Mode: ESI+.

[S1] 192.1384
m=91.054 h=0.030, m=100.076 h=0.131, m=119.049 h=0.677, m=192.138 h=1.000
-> Assigned ions: 119.049 C8H7O+, 100.076 C5H10NO+, 91.054 C7H7+. [M+H]+ of C12H17NO; best candidate, uncertain: DEET, CCN(CC)C(=O)c1cccc(C)c1. Class: Benzene and substituted derivatives. Retention 7.4 min.
Possible structures for C12H17NO [M+H]+ (probability): 61% DEET, CCN(CC)C(=O)c1cccc(C)c1 | 39% something else

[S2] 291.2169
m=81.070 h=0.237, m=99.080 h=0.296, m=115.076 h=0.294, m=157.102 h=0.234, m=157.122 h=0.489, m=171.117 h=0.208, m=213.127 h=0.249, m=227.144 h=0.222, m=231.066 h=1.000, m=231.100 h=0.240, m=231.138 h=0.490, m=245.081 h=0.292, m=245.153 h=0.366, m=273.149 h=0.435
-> Tentative composition C15H31O5+. This ion alone may not settle the call. Much of the strong signal is not assigned to this ion. Retention 7.4 min.

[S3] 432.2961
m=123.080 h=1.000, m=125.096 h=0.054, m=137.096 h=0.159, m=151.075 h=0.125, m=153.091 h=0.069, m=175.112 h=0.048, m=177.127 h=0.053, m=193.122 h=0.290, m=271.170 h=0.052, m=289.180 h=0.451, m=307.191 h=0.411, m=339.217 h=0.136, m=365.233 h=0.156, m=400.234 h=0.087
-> Peaks explained: 365.233 C21H33O5+, 339.217 C19H31O5+, 193.122 C12H17O2+, 151.075 C9H11O2+, 137.096 C9H13O+, 123.080 C8H11O+. Ion C22H42NO7+, likely [M+NH4]+ of C22H38O7; structure open. Retention 7.4 min.
Possible structures for C22H38O7 [M+NH4]+ (probability): 11% CCC1OC(=O)C(C)C(=O)C(C)CC(C)(OC)CC(C)C(=O)C(C)C(O)C1(C)O | 5% COC1C(C)CC2(CO2)C(=O)C(C)C(O)C(C)C(C)OC(=O)C(C)C(OC)C1C | 4% CCC1OC(=O)C(C)C(O)C(C)C2OC3(OC1(C)C(O)C3C)C(C)CC2(C)OC | 80% something else

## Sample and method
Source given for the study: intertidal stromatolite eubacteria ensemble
Acquired on: Q Exactive
Setting: stromatolite barrage pool
Material: pool water (dissolved organic matter)
Method: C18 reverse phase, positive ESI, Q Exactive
Extract: methanol (100%)
Site: S1
Data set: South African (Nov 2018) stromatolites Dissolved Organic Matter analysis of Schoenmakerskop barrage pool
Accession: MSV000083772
